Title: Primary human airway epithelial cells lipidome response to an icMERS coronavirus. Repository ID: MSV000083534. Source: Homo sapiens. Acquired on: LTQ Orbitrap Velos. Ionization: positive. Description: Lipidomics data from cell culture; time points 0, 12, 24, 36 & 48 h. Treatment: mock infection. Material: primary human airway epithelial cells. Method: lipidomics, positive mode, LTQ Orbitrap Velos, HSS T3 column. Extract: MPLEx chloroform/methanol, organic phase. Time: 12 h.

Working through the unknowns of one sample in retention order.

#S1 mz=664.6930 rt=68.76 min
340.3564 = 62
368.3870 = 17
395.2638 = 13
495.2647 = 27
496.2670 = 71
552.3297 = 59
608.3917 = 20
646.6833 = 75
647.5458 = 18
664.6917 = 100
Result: C44H90NO2+; most likely C44H89NO2 as [M+H]+. No structure assigned.

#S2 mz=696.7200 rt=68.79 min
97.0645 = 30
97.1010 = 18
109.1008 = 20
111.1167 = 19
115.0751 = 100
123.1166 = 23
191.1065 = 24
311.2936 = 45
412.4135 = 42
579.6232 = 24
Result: Ranked ion formulas (unconfirmed): C45H94NO3+ (score 0.69, explains 85%). Under C45H94NO3+: fragments: 412.4135 C26H54NO2+, 311.2936 C20H39O2+, 123.1166 C9H15+, 115.0751 C6H11O2+, 111.1167 C8H15+, 109.1008 C8H13+, 97.1010 C7H13+, 97.0645 C6H9O+.

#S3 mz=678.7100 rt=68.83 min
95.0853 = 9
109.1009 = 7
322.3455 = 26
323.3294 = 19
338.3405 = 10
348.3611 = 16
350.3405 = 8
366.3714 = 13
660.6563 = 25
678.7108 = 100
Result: Low-mass fragments fit 109.1009 C8H13+, 95.0853 C7H11+.

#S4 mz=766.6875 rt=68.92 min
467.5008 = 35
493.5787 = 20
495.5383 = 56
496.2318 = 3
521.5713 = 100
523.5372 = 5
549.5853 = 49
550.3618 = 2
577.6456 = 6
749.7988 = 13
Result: The ion is C47H92NO6+. This scan alone may not settle the call.

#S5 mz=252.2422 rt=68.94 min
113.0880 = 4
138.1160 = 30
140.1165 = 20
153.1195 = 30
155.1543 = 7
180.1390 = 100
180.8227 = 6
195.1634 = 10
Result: The ion is C15H30N3+. This scan alone may not settle the call. Some main peaks are unassigned, so the spectrum may be mixed.

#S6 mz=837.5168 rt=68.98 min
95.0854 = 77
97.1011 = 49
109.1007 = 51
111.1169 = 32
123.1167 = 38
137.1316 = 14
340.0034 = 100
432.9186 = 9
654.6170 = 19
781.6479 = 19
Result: Low-mass fragments fit 137.1316 C10H17+, 123.1167 C9H15+, 111.1169 C8H15+, 109.1007 C8H13+, 97.1011 C7H13+, 95.0854 C7H11+.

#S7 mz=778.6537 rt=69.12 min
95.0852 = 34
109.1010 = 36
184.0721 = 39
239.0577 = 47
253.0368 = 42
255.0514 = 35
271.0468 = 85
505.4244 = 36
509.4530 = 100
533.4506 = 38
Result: Low-mass fragments fit 109.1010 C8H13+, 95.0852 C7H11+.

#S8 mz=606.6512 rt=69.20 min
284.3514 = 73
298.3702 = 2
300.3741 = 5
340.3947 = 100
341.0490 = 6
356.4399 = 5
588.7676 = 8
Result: Ion formula probably C41H84NO+.

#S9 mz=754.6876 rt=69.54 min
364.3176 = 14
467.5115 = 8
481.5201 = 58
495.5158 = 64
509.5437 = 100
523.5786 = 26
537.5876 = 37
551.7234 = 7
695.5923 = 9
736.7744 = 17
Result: Ion formula probably C46H92NO6+.

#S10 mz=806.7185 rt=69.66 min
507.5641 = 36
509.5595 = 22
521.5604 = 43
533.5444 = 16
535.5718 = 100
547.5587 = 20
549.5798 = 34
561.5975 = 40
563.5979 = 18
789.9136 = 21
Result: The ion is C50H96NO6+. This scan alone may not settle the call.

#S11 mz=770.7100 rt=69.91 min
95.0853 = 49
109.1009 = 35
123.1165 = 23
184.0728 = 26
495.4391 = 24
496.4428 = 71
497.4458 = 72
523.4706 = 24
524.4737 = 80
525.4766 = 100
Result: Low-mass fragments fit 123.1165 C9H15+, 109.1009 C8H13+, 95.0853 C7H11+.

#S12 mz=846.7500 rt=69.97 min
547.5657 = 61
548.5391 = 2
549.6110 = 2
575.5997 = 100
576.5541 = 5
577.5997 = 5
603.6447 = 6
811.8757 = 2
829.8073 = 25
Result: The ion is C53H100NO6+. This scan alone may not settle the call. Confidence 0.98.
Fragment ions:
603.6447 C42H83O+

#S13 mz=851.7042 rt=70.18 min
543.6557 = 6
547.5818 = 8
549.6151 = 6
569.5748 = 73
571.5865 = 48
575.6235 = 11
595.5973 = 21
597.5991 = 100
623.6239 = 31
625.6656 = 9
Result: Ion formula probably C53H96NaO6+. This scan alone may not settle the call.

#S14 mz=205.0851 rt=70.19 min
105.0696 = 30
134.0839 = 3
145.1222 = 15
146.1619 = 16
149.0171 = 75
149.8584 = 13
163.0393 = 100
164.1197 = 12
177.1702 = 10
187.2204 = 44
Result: Ion formula probably C12H13O3+. Some main peaks are unassigned, so the spectrum may be mixed.

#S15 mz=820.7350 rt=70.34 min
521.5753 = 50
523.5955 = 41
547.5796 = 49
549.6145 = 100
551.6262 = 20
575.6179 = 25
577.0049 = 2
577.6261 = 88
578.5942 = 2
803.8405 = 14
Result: Ion formula probably C51H98NO6+.

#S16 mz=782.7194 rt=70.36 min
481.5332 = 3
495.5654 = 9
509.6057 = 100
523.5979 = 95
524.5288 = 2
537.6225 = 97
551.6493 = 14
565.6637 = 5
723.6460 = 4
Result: The ion is C48H96NO6+. This scan alone may not settle the call.

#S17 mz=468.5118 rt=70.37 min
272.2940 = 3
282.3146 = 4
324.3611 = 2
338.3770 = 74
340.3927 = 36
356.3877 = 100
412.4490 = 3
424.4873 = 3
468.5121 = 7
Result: Ion formula probably C31H66NO+. Confidence 0.52.
Fragment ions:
468.5121 C31H66NO+ (precursor)
356.3877 C23H50NO+
340.3927 C23H50N+
338.3770 C23H48N+

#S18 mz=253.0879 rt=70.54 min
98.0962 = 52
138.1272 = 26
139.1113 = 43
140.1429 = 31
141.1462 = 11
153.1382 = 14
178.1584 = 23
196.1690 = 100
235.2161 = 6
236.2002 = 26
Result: No annotation.

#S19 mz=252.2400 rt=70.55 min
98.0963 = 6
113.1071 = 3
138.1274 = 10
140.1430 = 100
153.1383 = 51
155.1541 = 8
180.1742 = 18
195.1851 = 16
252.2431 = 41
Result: C15H30N3+; most likely C15H29N3 as [M+H]+. No structure assigned. Confidence 0.76.
Fragment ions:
252.2431 C15H30N3+ (precursor)
195.1851 C12H23N2+
180.1742 C12H22N+
155.1541 C9H19N2+
153.1383 C9H17N2+
140.1430 C9H18N+
138.1274 C9H16N+
98.0963 C6H12N+

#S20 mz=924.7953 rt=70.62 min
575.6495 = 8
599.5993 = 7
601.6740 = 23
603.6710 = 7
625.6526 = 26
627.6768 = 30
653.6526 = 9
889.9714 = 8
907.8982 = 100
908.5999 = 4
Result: Ion formula probably C59H106NO6+. Some main peaks are unassigned, so the spectrum may be mixed.

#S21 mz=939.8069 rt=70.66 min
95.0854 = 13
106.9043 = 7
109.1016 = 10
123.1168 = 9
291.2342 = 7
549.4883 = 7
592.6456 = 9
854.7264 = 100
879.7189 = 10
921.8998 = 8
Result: Low-mass fragments fit 123.1168 C9H15+, 109.1016 C8H13+, 95.0854 C7H11+.

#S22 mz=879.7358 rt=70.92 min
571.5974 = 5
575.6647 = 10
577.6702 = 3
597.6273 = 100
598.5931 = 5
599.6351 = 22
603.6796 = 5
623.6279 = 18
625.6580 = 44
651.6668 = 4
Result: C55H100NaO6+; most likely C55H100O6 as [M+Na]+. No structure assigned. This scan alone may not settle the call. Confidence 0.91.
Fragment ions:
603.6796 C43H87+

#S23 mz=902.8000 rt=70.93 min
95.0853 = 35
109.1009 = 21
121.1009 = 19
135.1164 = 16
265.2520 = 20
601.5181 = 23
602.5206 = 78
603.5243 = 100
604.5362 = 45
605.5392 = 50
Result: Low-mass fragments fit 135.1164 C10H15+, 121.1009 C9H13+, 109.1009 C8H13+, 95.0853 C7H11+.

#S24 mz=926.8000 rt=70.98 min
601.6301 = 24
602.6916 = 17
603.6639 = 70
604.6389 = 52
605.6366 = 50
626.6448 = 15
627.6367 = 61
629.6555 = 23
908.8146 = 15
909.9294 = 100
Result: Ion formula probably C59H106NO6+. What was isolated is the M+2 isotope of that ion.

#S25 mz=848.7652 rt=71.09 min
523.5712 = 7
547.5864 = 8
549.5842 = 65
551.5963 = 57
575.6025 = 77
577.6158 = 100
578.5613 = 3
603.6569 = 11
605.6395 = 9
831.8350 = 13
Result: The ion is C53H102NO6+. Likely class: Glycerolipids. This scan alone may not settle the call. Confidence 0.98.

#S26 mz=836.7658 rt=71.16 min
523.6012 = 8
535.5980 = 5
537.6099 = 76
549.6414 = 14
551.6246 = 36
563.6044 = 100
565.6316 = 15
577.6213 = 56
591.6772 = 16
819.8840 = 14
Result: The ion is C52H102NO6+. This scan alone may not settle the call.

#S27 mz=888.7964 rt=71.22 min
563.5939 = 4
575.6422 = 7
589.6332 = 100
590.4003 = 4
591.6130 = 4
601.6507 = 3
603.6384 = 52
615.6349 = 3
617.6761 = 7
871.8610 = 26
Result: The ion is C56H106NO6+. This scan alone may not settle the call.

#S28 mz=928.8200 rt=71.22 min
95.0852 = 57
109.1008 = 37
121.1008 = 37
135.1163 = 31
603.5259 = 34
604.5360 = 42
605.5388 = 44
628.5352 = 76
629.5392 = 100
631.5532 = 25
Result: Ion formula probably C59H108NO6+. What was isolated is the M+2 isotope of that ion. Confidence 0.70.

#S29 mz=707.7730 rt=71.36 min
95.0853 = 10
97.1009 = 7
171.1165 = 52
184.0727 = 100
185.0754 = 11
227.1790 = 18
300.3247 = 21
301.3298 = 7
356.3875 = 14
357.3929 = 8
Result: Low-mass fragments fit 171.1165 C13H15+, 97.1009 C7H13+, 95.0853 C7H11+.

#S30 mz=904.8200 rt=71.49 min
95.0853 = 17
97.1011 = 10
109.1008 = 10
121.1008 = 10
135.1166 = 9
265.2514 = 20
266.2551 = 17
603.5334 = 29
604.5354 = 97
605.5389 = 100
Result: Low-mass fragments fit 135.1166 C10H15+, 121.1008 C9H13+, 109.1008 C8H13+, 97.1011 C7H13+, 95.0853 C7H11+.

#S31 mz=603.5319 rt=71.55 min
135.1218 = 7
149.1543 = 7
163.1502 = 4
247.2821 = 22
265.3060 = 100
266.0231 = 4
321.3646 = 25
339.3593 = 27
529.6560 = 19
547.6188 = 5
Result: Ion formula probably C39H71O4+. Some main peaks are unassigned, so the spectrum may be mixed.

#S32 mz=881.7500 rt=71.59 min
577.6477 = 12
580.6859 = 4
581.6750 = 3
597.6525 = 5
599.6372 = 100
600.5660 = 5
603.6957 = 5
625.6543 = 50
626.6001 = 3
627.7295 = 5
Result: The ion is C55H102NaO6+. This scan alone may not settle the call.

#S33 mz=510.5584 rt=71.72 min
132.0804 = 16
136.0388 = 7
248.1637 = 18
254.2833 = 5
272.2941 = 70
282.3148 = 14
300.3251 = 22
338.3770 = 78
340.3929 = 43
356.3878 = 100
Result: C34H72NO+; most likely C34H72NO as [M]+. No structure assigned. Confidence 0.75.
Fragment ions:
356.3878 C23H50NO+
340.3929 C23H50N+
338.3770 C23H48N+
300.3251 C19H42NO+
282.3148 C19H40N+
272.2941 C17H38NO+
254.2833 C17H36N+
Possible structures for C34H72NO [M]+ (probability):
14% CCCCCCCCCCCCCCCCC[N+](CCO)(CCCC)CCCCCCCCCCC (in silico)
86% other

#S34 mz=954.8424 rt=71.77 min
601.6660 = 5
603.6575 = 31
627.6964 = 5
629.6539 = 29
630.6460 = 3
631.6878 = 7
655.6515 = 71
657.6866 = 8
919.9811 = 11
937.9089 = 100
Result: Ion formula probably C61H112NO6+.
